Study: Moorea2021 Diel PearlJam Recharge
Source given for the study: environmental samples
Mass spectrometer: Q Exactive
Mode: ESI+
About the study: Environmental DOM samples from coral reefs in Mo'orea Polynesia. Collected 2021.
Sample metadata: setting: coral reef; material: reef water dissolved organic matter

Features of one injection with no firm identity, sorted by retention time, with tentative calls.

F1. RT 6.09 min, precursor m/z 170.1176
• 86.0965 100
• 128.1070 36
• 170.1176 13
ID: Likely formula C9H15NO2 ([M+H]+, ion C9H16NO2+). Confidence 0.78.
Fragment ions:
  m/z 170.1176 C9H16NO2+ precursor
  m/z 128.1070 C7H14NO+
  m/z 86.0965 C5H12N+

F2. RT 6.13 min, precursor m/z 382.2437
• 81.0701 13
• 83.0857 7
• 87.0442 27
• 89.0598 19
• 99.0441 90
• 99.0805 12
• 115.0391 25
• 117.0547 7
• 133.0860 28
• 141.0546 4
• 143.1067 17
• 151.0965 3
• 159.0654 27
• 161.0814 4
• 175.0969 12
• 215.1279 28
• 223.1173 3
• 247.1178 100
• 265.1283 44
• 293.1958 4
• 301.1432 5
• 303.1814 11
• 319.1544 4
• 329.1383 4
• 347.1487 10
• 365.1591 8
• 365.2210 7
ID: Likely formula C17H32O8 ([M+NH4]+, ion C17H36NO8+). Confidence 0.97.
Fragment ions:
  m/z 303.1814 C15H27O6+
  m/z 265.1283 C11H21O7+
  m/z 175.0969 C8H15O4+
  m/z 161.0814 C7H13O4+
  m/z 159.0654 C7H11O4+
  m/z 143.1067 C8H15O2+
  m/z 133.0860 C6H13O3+
  m/z 117.0547 C5H9O3+
  m/z 115.0391 C5H7O3+
  m/z 99.0805 C6H11O+
  m/z 99.0441 C5H7O2+
  m/z 89.0598 C4H9O2+
  m/z 87.0442 C4H7O2+
  m/z 83.0857 C6H11+
  m/z 81.0701 C6H9+

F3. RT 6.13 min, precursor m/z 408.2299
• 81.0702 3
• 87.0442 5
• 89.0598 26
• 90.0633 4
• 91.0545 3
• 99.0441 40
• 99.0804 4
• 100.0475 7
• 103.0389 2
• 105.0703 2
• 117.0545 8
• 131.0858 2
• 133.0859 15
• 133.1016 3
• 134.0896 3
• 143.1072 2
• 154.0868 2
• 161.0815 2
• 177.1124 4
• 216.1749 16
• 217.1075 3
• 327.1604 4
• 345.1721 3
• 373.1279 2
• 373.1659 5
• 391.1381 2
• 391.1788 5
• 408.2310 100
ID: By mass alone: 143.1072 C8H15O2+, 133.1016 C10H13+, 133.0859 C6H13O3+, 117.0545 C5H9O3+, 105.0703 C8H9+, 99.0804 C6H11O+, 99.0441 C5H7O2+, 91.0545 C7H7+, 89.0598 C4H9O2+, 87.0442 C4H7O2+, 81.0702 C6H9+. Often a marker: 133.0859 (polyethylene glycol unit), 89.0598 (polyethylene glycol unit); isomers are possible.

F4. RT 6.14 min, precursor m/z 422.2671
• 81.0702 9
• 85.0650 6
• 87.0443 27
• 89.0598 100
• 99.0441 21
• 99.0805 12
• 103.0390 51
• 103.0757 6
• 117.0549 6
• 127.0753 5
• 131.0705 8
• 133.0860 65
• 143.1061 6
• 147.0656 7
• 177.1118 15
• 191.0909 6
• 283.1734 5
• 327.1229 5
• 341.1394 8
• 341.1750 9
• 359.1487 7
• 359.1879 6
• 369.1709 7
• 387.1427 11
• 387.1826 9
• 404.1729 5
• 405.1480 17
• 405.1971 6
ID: Ranked ion formulas (unconfirmed): C20H41NO6P+ (74% of fragment height). By mass alone: 147.0656 C6H11O4+, 133.0860 C6H13O3+, 131.0705 C6H11O3+, 127.0753 C7H11O2+, 117.0549 C5H9O3+, 103.0757 C5H11O2+, 103.0390 C4H7O3+, 99.0805 C6H11O+, 99.0441 C5H7O2+, 89.0598 C4H9O2+, 87.0443 C4H7O2+, 85.0650 C5H9O+, 81.0702 C6H9+. Often a marker: 133.0860 (polyethylene glycol unit), 89.0598 (polyethylene glycol unit); isomers are possible.

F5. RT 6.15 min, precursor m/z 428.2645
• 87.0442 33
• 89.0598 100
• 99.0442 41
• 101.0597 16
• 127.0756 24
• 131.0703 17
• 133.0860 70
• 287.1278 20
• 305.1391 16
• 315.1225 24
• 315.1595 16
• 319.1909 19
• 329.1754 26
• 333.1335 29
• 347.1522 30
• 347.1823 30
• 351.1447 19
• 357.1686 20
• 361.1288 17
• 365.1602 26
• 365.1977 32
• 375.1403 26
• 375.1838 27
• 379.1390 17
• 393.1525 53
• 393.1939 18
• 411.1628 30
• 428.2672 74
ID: Tentative composition C22H38NO7+.

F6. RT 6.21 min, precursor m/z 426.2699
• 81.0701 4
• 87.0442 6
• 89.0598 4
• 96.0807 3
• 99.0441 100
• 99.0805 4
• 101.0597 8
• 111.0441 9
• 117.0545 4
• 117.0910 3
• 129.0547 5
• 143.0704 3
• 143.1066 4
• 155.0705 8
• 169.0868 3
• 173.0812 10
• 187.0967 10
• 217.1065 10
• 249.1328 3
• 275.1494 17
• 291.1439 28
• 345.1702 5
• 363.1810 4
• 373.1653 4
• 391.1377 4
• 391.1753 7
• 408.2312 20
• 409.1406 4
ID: Likely formula C19H36O9 ([M+NH4]+, ion C19H40NO9+). This scan alone may not settle the call. Confidence 0.79.
Fragment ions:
  m/z 217.1065 C10H17O5+
  m/z 187.0967 C9H15O4+
  m/z 173.0812 C8H13O4+
  m/z 155.0705 C8H11O3+
  m/z 143.1066 C8H15O2+
  m/z 129.0547 C6H9O3+
  m/z 117.0545 C5H9O3+
  m/z 111.0441 C6H7O2+
  m/z 101.0597 C5H9O2+
  m/z 99.0805 C6H11O+
  m/z 99.0441 C5H7O2+
  m/z 89.0598 C4H9O2+
  m/z 87.0442 C4H7O2+

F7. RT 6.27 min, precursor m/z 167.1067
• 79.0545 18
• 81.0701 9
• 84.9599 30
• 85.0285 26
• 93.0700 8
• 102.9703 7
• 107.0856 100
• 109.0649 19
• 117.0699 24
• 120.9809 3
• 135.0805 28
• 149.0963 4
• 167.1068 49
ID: Likely formula C10H14O2 ([M+H]+, ion C10H15O2+). Confidence 0.73.
Possible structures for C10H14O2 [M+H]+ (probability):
  methyl 3-cyclohexylprop-2-ynoate, COC(=O)C#CC1CCCCC1 (7%)
  3-methoxy-3a,4,5,6,7,7a-hexahydroinden-1-one, COC1=CC(=O)C2CCCCC12 (6%)
  other (87%)
Fragment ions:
  m/z 167.1068 C10H15O2+ precursor
  m/z 149.0963 C10H13O+
  m/z 135.0805 C9H11O+
  m/z 117.0699 C9H9+
  m/z 109.0649 C7H9O+
  m/z 107.0856 C8H11+
  m/z 93.0700 C7H9+
  m/z 85.0285 C4H5O2+
  m/z 81.0701 C6H9+
  m/z 79.0545 C6H7+

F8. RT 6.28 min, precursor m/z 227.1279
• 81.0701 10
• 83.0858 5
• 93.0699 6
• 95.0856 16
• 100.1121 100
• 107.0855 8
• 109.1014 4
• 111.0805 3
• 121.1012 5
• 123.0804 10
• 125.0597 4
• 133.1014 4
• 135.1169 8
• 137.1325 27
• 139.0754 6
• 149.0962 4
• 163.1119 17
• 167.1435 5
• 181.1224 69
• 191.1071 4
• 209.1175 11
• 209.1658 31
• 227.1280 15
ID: Likely formula C12H18O4 ([M+H]+, ion C12H19O4+). Confidence 0.78.
Fragment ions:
  m/z 227.1280 C12H19O4+ precursor
  m/z 209.1175 C12H17O3+
  m/z 191.1071 C12H15O2+
  m/z 181.1224 C11H17O2+
  m/z 163.1119 C11H15O+
  m/z 149.0962 C10H13O+
  m/z 139.0754 C8H11O2+
  m/z 137.1325 C10H17+
  m/z 135.1169 C10H15+
  m/z 133.1014 C10H13+
  m/z 123.0804 C8H11O+
  m/z 121.1012 C9H13+
  m/z 107.0855 C8H11+
  m/z 95.0856 C7H11+
  m/z 93.0699 C7H9+
  m/z 83.0858 C6H11+
  m/z 81.0701 C6H9+

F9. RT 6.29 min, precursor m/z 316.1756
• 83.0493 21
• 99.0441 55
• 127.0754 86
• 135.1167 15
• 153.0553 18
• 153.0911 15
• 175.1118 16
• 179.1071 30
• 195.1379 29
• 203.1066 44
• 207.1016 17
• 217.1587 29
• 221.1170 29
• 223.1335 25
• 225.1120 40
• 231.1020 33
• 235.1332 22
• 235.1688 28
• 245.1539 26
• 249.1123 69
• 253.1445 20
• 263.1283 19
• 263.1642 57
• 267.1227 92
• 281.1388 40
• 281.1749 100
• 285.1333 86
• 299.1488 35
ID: Tentative composition C15H26NO6+. Confidence 0.81.
Fragment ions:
  m/z 299.1488 C15H23O6+
  m/z 285.1333 C14H21O6+
  m/z 281.1388 C15H21O5+
  m/z 267.1227 C14H19O5+
  m/z 263.1283 C15H19O4+
  m/z 253.1445 C14H21O4+
  m/z 249.1123 C14H17O4+
  m/z 235.1332 C14H19O3+
  m/z 231.1020 C14H15O3+
  m/z 225.1120 C12H17O4+
  m/z 223.1335 C13H19O3+
  m/z 221.1170 C13H17O3+
  m/z 207.1016 C12H15O3+
  m/z 203.1066 C13H15O2+
  m/z 195.1379 C12H19O2+
  m/z 179.1071 C11H15O2+
  m/z 175.1118 C12H15O+
  m/z 153.0911 C9H13O2+
  m/z 153.0553 C8H9O3+
  m/z 135.1167 C10H15+
  m/z 127.0754 C7H11O2+
  m/z 99.0441 C5H7O2+
  m/z 83.0493 C5H7O+

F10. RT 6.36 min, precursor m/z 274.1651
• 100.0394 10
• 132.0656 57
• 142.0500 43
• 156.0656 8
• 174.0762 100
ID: Tentative composition C13H24NO5+. Likely class: Carboxylic acids and derivatives. Confidence 0.83.
Fragment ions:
  m/z 174.0762 C7H12NO4+
  m/z 156.0656 C7H10NO3+
  m/z 142.0500 C6H8NO3+
  m/z 132.0656 C5H10NO3+
  m/z 100.0394 C4H6NO2+

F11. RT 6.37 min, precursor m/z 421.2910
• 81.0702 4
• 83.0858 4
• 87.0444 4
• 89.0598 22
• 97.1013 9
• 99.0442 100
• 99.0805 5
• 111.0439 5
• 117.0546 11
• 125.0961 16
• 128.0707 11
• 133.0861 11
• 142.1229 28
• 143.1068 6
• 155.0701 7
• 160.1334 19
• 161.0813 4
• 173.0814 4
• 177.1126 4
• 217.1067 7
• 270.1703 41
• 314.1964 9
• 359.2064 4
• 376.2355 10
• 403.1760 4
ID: Ranked ion formulas (unconfirmed): C20H41N2O7+ (83% of fragment height). By mass alone: 160.1334 C8H18NO2+, 155.0701 C8H11O3+, 143.1068 C8H15O2+, 142.1229 C8H16NO+, 133.0861 C6H13O3+, 128.0707 C6H10NO2+, 125.0961 C8H13O+, 117.0546 C5H9O3+, 111.0439 C6H7O2+, 99.0805 C6H11O+, 99.0442 C5H7O2+, 97.1013 C7H13+, 89.0598 C4H9O2+. Often a marker: 89.0598 (polyethylene glycol unit); isomers are possible.

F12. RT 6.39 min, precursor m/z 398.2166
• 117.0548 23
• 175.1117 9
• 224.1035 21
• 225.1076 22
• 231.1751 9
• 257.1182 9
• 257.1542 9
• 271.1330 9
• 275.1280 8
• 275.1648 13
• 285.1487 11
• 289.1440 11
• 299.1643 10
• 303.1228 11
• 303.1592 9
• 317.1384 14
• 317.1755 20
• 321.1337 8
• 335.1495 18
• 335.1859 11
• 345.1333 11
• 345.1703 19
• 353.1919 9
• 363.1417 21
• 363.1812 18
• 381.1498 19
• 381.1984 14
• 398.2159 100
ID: Likely formula C20H28O7 ([M+NH4]+, ion C20H32NO7+). This scan alone may not settle the call. Confidence 0.88.
Fragment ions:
  m/z 398.2159 C20H32NO7+ precursor
  m/z 363.1812 C20H27O6+
  m/z 345.1703 C20H25O5+
  m/z 335.1859 C19H27O5+
  m/z 335.1495 C18H23O6+
  m/z 321.1337 C17H21O6+
  m/z 317.1755 C19H25O4+
  m/z 317.1384 C18H21O5+
  m/z 303.1592 C18H23O4+
  m/z 303.1228 C17H19O5+
  m/z 299.1643 C19H23O3+
  m/z 289.1440 C17H21O4+
  m/z 285.1487 C18H21O3+
  m/z 275.1648 C17H23O3+
  m/z 271.1330 C17H19O3+
  m/z 257.1542 C17H21O2+
  m/z 231.1751 C16H23O+
  m/z 175.1117 C12H15O+
  m/z 117.0548 C5H9O3+

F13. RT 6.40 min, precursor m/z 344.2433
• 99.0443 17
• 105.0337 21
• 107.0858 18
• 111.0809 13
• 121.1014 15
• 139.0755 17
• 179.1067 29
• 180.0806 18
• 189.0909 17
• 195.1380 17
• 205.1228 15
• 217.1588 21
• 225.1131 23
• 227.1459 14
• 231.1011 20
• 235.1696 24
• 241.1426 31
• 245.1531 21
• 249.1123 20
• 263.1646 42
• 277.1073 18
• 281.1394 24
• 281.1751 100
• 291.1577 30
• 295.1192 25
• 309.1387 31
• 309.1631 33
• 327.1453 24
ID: Tentative composition C18H34NO5+. Confidence 0.81.
Fragment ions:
  m/z 281.1751 C16H25O4+
  m/z 263.1646 C16H23O3+
  m/z 245.1531 C16H21O2+
  m/z 235.1696 C15H23O2+
  m/z 217.1588 C15H21O+
  m/z 195.1380 C12H19O2+
  m/z 189.0909 C12H13O2+
  m/z 179.1067 C11H15O2+
  m/z 139.0755 C8H11O2+
  m/z 121.1014 C9H13+
  m/z 111.0809 C7H11O+
  m/z 107.0858 C8H11+
  m/z 105.0337 C7H5O+
  m/z 99.0443 C5H7O2+

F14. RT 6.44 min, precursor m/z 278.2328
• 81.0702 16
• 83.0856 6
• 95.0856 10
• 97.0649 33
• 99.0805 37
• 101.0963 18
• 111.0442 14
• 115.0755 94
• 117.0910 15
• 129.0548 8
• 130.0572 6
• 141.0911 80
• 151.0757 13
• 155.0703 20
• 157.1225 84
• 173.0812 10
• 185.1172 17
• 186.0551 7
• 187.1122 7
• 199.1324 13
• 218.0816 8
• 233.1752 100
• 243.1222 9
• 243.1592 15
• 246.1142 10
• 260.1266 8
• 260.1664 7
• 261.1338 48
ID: Likely formula C14H28O4 ([M+NH4]+, ion C14H32NO4+). Confidence 0.74.
Fragment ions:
  m/z 233.1752 C12H25O4+
  m/z 141.0911 C8H13O2+
  m/z 129.0548 C6H9O3+
  m/z 117.0910 C6H13O2+
  m/z 115.0755 C6H11O2+
  m/z 111.0442 C6H7O2+
  m/z 101.0963 C6H13O+
  m/z 99.0805 C6H11O+
  m/z 97.0649 C6H9O+
  m/z 95.0856 C7H11+
  m/z 83.0856 C6H11+
  m/z 81.0702 C6H9+

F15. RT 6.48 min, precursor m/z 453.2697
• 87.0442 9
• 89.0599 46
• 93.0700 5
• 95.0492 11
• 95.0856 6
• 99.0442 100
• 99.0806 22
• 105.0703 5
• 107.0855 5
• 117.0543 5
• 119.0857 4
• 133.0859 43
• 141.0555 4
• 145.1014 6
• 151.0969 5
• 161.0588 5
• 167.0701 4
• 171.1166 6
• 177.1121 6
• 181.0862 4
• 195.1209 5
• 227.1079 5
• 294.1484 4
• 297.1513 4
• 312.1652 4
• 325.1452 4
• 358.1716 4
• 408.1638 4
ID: Tentative composition C21H41O10+. Confidence 0.59.
Fragment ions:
  m/z 181.0862 C10H13O3+
  m/z 177.1121 C8H17O4+
  m/z 171.1166 C13H15+
  m/z 167.0701 C9H11O3+
  m/z 151.0969 C6H15O4+
  m/z 145.1014 C11H13+
  m/z 141.0555 C7H9O3+
  m/z 133.0859 C6H13O3+
  m/z 119.0857 C9H11+
  m/z 117.0543 C5H9O3+
  m/z 107.0855 C8H11+
  m/z 105.0703 C8H9+
  m/z 99.0806 C6H11O+
  m/z 99.0442 C5H7O2+
  m/z 95.0856 C7H11+
  m/z 95.0492 C6H7O+
  m/z 93.0700 C7H9+
  m/z 89.0599 C4H9O2+
  m/z 87.0442 C4H7O2+

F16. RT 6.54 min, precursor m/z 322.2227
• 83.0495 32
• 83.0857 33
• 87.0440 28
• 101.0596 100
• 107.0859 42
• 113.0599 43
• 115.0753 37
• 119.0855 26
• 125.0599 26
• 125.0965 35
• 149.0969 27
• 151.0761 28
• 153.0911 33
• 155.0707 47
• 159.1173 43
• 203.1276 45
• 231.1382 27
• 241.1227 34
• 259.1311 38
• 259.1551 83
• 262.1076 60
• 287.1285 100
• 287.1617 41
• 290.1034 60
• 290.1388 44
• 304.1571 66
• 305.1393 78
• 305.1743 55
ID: Tentative composition C15H32NO6+. Confidence 0.52.
Fragment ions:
  m/z 259.1551 C13H23O5+
  m/z 203.1276 C10H19O4+
  m/z 159.1173 C12H15+
  m/z 155.0707 C8H11O3+
  m/z 153.0911 C9H13O2+
  m/z 151.0761 C9H11O2+
  m/z 149.0969 C10H13O+
  m/z 125.0965 C8H13O+
  m/z 125.0599 C7H9O2+
  m/z 119.0855 C9H11+
  m/z 115.0753 C6H11O2+
  m/z 113.0599 C6H9O2+
  m/z 107.0859 C8H11+
  m/z 101.0596 C5H9O2+
  m/z 87.0440 C4H7O2+
  m/z 83.0857 C6H11+
  m/z 83.0495 C5H7O+

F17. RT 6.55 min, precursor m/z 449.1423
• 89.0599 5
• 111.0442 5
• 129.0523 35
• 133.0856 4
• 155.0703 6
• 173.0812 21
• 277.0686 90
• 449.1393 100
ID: Ranked ion formulas (unconfirmed): C20H26NaO10+ (91% of fragment height). By mass alone: 173.0812 C8H13O4+, 155.0703 C8H11O3+, 111.0442 C6H7O2+, 89.0599 C4H9O2+.

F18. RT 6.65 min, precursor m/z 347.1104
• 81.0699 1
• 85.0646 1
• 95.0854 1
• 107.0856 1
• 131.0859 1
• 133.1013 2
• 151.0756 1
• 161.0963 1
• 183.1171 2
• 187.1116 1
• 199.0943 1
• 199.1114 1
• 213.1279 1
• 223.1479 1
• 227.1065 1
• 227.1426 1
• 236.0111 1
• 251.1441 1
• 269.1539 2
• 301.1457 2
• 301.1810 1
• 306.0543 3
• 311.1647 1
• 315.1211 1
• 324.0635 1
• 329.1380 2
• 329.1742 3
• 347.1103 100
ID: Tentative composition C16H20NaO7+. Confidence 0.54.
Fragment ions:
  m/z 347.1103 C16H20NaO7+ precursor
  m/z 227.1065 C15H15O2+
  m/z 199.1114 C14H15O+
  m/z 199.0943 C8H16NaO4+
  m/z 187.1116 C13H15O+
  m/z 183.1171 C14H15+
  m/z 161.0963 C11H13O+
  m/z 151.0756 C9H11O2+
  m/z 133.1013 C10H13+
  m/z 131.0859 C10H11+
  m/z 107.0856 C8H11+
  m/z 95.0854 C7H11+
  m/z 85.0646 C5H9O+
  m/z 81.0699 C6H9+

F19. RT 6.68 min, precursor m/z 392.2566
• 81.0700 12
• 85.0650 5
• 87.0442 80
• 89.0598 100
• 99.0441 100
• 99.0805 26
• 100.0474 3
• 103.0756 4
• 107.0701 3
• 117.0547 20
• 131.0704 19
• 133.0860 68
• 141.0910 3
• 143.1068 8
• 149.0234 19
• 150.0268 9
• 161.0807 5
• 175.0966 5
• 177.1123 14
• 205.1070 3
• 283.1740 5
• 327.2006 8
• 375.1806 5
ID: Ranked ion formulas (unconfirmed): C19H39NO5P+ (88% of fragment height). By mass alone: 143.1068 C8H15O2+, 133.0860 C6H13O3+, 131.0704 C6H11O3+, 117.0547 C5H9O3+, 99.0805 C6H11O+, 99.0441 C5H7O2+, 89.0598 C4H9O2+, 87.0442 C4H7O2+, 85.0650 C5H9O+, 81.0700 C6H9+. Often a marker: 133.0860 (polyethylene glycol unit), 89.0598 (polyethylene glycol unit); isomers are possible.
